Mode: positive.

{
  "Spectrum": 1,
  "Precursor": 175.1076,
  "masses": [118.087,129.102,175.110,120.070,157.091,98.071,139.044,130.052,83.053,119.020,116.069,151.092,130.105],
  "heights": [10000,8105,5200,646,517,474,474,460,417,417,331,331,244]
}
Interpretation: Precursor loses CH2O2 to 129.102. Candidate ion formulas, none certain: C7H15N2O3+ 0.85. If right, neutral C7H14N2O3, [M+H]+. If C7H15N2O3+: main product ions: 129.102 C6H13N2O+, 118.087 C5H12NO2+. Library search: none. Eluted at 0.6 min.

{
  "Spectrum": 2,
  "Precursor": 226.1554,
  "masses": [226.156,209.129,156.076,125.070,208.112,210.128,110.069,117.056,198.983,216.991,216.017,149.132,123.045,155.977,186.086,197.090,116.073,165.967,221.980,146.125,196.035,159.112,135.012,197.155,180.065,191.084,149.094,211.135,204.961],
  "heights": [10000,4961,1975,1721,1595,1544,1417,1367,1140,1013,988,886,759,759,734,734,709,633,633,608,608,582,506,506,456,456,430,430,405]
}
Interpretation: Tentative composition C11H20N3O2+. Eluted at 0.7 min.

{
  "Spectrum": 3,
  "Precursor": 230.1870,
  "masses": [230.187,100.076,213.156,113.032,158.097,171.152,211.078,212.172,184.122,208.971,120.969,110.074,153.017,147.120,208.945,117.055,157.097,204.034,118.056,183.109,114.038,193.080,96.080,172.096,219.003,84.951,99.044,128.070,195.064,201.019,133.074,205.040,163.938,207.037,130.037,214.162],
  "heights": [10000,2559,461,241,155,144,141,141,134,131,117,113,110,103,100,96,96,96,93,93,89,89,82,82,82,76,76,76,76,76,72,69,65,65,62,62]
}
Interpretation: Tentative composition C11H24N3O2+. (p = 0.51). Eluted at 0.6 min.
Peak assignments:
  100.076: C5H10NO+
  230.187: C11H24N3O2+ (precursor)

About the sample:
Sample origin: Homo sapiens
Mass spectrometer: maXis impact HD
Extract: 90% ethanol-water
Material: stool (fecal swab)
Method: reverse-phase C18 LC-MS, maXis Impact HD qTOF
Data set: American Gut Phase 1 - Metabolomics
